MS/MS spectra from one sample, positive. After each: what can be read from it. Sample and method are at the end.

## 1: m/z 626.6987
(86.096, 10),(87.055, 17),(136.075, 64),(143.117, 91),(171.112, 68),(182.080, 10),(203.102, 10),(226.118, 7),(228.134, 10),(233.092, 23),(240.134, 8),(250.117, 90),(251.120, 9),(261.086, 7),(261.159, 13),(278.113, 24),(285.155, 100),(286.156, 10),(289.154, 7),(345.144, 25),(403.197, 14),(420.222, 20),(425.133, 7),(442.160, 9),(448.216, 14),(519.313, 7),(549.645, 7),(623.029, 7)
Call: Fragments with one fitting formula: 87.055 C3H7N2O+, 86.096 C5H12N+. tR 184 s.

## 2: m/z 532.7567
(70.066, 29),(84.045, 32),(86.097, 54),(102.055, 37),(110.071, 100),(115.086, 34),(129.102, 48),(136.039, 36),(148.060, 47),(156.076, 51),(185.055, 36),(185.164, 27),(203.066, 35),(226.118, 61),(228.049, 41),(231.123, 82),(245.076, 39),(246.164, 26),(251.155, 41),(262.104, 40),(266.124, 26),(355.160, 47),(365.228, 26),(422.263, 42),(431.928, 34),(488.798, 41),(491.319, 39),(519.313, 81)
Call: Fragments with one fitting formula: 115.086 C5H11N2O+, 102.055 C4H8NO2+, 86.097 C5H12N+, 84.045 C4H6NO+, 70.066 C4H8N+. Commonly read as 86.097 (leucine or isoleucine immonium), 84.045 (glutamate or glutamine fragment), 70.066 (proline immonium), though other structures fit. tR 181 s.

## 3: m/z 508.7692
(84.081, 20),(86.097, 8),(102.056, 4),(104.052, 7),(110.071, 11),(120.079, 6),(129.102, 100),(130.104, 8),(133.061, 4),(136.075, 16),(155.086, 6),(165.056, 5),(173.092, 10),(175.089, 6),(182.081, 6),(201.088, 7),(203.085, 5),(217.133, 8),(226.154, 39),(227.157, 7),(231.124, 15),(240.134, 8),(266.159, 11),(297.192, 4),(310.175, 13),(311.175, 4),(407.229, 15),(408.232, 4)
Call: Fragments with one fitting formula: 86.097 C5H12N+, 84.081 C5H10N+. Commonly read as 84.081 (lysine or pipecolate immonium), though other structures fit. tR 178 s.

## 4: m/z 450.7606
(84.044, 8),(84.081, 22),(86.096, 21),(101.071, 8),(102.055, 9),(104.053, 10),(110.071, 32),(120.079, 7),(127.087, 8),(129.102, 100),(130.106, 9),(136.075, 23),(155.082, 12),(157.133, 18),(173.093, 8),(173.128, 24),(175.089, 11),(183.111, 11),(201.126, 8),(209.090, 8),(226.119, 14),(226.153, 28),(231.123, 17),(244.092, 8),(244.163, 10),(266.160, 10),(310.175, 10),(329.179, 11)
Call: Fragments with one fitting formula: 102.055 C4H8NO2+, 101.071 C4H9N2O+, 86.096 C5H12N+, 84.081 C5H10N+. Commonly read as 86.096 (leucine or isoleucine immonium), 84.081 (lysine or pipecolate immonium), though other structures fit. tR 176 s.

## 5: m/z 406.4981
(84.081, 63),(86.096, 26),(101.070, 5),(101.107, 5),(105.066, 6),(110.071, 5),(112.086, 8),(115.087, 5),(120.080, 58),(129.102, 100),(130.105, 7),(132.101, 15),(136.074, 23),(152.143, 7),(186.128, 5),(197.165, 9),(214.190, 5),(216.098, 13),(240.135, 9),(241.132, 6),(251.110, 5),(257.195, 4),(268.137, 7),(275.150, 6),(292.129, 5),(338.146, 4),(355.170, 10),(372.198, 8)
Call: Fragments with one fitting formula: 115.087 C5H11N2O+, 101.107 C5H13N2+, 86.096 C5H12N+, 84.081 C5H10N+. Commonly read as 86.096 (leucine or isoleucine immonium), 84.081 (lysine or pipecolate immonium), though other structures fit. tR 186 s.

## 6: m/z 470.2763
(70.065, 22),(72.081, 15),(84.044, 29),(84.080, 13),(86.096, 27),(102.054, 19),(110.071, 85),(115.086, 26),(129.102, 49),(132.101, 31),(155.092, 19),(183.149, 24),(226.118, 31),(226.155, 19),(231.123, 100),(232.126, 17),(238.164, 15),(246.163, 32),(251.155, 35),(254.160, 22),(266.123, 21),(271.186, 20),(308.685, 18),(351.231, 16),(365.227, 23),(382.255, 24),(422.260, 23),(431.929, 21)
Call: Fragments with one fitting formula: 115.086 C5H11N2O+, 102.054 C4H8NO2+, 86.096 C5H12N+, 84.080 C5H10N+, 72.081 C4H10N+, 70.065 C4H8N+. Commonly read as 86.096 (leucine or isoleucine immonium), 70.065 (proline immonium), though other structures fit. tR 182 s.

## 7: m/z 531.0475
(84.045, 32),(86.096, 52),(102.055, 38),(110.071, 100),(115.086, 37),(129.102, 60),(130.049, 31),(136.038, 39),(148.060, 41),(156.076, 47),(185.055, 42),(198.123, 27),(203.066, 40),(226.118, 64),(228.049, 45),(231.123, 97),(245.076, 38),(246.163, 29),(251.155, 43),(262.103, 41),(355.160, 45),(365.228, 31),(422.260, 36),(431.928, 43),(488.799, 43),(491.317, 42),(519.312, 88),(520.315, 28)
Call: Fragments with one fitting formula: 115.086 C5H11N2O+, 102.055 C4H8NO2+, 86.096 C5H12N+, 84.045 C4H6NO+. Commonly read as 86.096 (leucine or isoleucine immonium), 84.045 (glutamate or glutamine fragment), though other structures fit. tR 182 s.

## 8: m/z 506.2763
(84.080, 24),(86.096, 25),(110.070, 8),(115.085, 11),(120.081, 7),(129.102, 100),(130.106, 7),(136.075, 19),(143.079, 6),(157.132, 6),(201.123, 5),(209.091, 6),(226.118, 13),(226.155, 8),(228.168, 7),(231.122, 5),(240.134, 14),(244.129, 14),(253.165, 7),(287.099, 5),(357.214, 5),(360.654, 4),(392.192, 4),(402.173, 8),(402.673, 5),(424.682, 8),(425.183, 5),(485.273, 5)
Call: Fragments with one fitting formula: 115.085 C5H11N2O+, 86.096 C5H12N+, 84.080 C5H10N+. Commonly read as 86.096 (leucine or isoleucine immonium), 84.080 (lysine or pipecolate immonium), though other structures fit. tR 181 s.

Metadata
Species: Mus musculus
Acquired on: impact
Preparation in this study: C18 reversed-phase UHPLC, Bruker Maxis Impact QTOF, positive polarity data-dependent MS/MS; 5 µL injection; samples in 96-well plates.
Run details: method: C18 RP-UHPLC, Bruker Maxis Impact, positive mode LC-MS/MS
